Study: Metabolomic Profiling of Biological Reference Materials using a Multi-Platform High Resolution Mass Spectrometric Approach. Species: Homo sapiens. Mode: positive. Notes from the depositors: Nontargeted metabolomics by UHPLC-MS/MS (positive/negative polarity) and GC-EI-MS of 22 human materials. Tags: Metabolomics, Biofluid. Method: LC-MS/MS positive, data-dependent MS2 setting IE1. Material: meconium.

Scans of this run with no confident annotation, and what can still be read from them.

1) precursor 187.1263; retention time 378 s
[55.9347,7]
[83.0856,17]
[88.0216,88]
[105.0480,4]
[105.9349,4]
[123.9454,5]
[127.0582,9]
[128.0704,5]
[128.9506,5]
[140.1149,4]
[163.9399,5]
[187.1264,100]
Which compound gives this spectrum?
Tentatively 3-cyclohexyl-1,1-dimethylthiourea, CN(C)C(=S)NC1CCCCC1 (C9H18N2S, [M+H]+). (p = 0.57).
Ranked candidates for C9H18N2S [M+H]+: 3-cyclohexyl-1,1-dimethylthiourea, CN(C)C(=S)NC1CCCCC1 0.57; something else 0.43
Assigned peaks: m/z 83.0856 C6H11+; m/z 88.0216 C3H6NS+ (C6H13N lost); m/z 105.0480 C3H9N2S+ (C6H10 lost); m/z 127.0582 C7H11S+ (C2H8N2 lost); m/z 187.1264 C9H19N2S+ precursor

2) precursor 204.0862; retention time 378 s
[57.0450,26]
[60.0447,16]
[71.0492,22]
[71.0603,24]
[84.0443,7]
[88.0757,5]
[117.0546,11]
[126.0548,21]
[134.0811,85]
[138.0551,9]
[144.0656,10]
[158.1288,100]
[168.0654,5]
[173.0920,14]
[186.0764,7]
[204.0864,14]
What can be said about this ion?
Ion formula C8H14NO5+; adduct and structure open. This scan alone may not settle the call. (p = 0.94).
Assigned peaks: m/z 60.0447 C2H6NO+; m/z 71.0492 C4H7O+; m/z 84.0443 C4H6NO+; m/z 88.0757 C4H10NO+; m/z 117.0546 C5H9O3+ (C3H5NO2 lost); m/z 126.0548 C6H8NO2+ (C2H6O3 lost); m/z 134.0811 C5H12NO3+ (C3H2O2 lost); m/z 138.0551 C7H8NO2+ (CH6O3 lost); m/z 144.0656 C6H10NO3+ (C2H4O2 lost); m/z 168.0654 C8H10NO3+ (2 H2O lost); m/z 186.0764 C8H12NO4+ (H2O lost); m/z 204.0864 C8H14NO5+ precursor

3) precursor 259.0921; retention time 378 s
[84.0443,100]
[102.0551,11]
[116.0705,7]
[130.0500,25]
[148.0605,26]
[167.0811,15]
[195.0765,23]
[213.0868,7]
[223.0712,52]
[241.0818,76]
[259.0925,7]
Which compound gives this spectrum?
Tentatively Glu-glu, NC(CCC(=O)O)C(=O)NC(CCC(=O)O)C(=O)O or a related isomer (C10H16N2O7, [M+H-H2O]+). (p = 0.52).
Ranked candidates: Glu-glu, NC(CCC(=O)O)C(=O)NC(CCC(=O)O)C(=O)O as [M+H-H2O]+ 0.52; PyroGlu-Glu, O=C(O)CCC(NC(=O)C1CCC(=O)N1)C(=O)O as [M+H]+ 0.17; .gamma.-Glutamyl-L-glutamic Acid, NC(CCC(=O)NC(CCC(=O)O)C(=O)O)C(=O)O as [M+H-H2O]+ 0.08; something else 0.23
Assigned peaks: m/z 84.0443 C4H6NO+; m/z 102.0551 C4H8NO2+; m/z 116.0705 C5H10NO2+; m/z 130.0500 C5H8NO3+; m/z 148.0605 C5H10NO4+; m/z 167.0811 C8H11N2O2+ (C2H4O4 lost); m/z 195.0765 C9H11N2O3+ (CH2O2 + H2O lost); m/z 213.0868 C9H13N2O4+ (CH2O2 lost); m/z 223.0712 C10H11N2O4+ (2 H2O lost); m/z 241.0818 C10H13N2O5+ (H2O lost); m/z 259.0925 C10H15N2O6+ precursor

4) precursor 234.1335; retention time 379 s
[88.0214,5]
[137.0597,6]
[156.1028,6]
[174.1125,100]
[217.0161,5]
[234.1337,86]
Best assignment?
Likely formula C10H19NO5 ([M+H]+, ion C10H20NO5+). (p = 0.83).
Assigned peaks: m/z 137.0597 C8H9O2+ (C2H11NO3 lost); m/z 156.1028 C8H14NO2+ (C2H6O3 lost); m/z 174.1125 C8H16NO3+ (C2H4O2 lost); m/z 234.1337 C10H20NO5+ precursor

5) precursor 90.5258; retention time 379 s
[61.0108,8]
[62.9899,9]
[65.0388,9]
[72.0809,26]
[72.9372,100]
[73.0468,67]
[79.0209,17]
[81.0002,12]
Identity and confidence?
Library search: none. Formula: undetermined.

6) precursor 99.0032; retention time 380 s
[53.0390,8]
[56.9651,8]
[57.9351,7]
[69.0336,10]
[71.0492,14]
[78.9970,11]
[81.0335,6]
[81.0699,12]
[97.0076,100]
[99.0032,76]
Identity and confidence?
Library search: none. Formula: undetermined. Neutral losses: HF to 78.9970.

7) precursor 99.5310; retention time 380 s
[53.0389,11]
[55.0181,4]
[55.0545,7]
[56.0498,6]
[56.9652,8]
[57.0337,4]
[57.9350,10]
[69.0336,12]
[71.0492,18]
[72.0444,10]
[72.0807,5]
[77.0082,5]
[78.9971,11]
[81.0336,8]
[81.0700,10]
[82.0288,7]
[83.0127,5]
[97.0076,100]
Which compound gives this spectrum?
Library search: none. Formula: undetermined.

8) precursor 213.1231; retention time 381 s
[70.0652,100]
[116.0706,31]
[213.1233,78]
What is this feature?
Tentatively Pro-Pro, O=C(O)C1CCCN1C(=O)C1CCCN1 or a related isomer (C10H16N2O3, [M+H]+). (p = 0.61).
Ranked candidates for C10H16N2O3 [M+H]+: Pro-Pro, O=C(O)C1CCCN1C(=O)C1CCCN1 0.61; something else 0.39
Assigned peaks: m/z 70.0652 C4H8N+; m/z 116.0706 C5H10NO2+ (C5H7NO lost); m/z 213.1233 C10H17N2O3+ precursor

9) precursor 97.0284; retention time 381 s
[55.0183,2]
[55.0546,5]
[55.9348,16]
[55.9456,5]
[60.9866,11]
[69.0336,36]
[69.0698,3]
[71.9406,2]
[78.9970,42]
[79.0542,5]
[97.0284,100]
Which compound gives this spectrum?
Ion formula C5H5O2+; adduct and structure open. This scan alone may not settle the call.

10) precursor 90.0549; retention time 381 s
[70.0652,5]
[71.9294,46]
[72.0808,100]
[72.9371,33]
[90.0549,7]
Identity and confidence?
Tentative composition C3H8NO2+. Some main peaks are unassigned, so the spectrum may be mixed.

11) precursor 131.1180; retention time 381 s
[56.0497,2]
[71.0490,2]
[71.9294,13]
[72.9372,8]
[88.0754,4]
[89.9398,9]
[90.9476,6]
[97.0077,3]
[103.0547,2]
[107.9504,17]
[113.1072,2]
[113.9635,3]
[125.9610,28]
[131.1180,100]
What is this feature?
Ion formula C6H15N2O+; adduct and structure open.

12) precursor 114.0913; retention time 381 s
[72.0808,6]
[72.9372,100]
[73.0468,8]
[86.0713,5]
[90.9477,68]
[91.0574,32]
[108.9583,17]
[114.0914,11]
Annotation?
Ion formula C6H12NO+; adduct and structure open. Another ion of the same compound would help confirm this. Some main peaks are unassigned, so the spectrum may be mixed.

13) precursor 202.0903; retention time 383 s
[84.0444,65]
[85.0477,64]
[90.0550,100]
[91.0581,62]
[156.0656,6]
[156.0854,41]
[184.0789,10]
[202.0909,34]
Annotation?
Ion formula C8H13N2O4+; adduct and structure open. What was isolated is the M+1 isotope of that ion.

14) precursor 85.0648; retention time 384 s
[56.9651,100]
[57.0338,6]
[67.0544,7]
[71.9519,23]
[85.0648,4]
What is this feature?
Likely formula C5H8O ([M+H]+, ion C5H9O+). Some main peaks are unassigned, so the spectrum may be mixed.

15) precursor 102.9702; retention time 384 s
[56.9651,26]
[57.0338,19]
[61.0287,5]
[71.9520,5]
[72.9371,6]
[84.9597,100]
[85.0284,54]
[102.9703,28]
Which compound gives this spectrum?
Reads as inorganic or metal-containing ion. (p = 0.80)
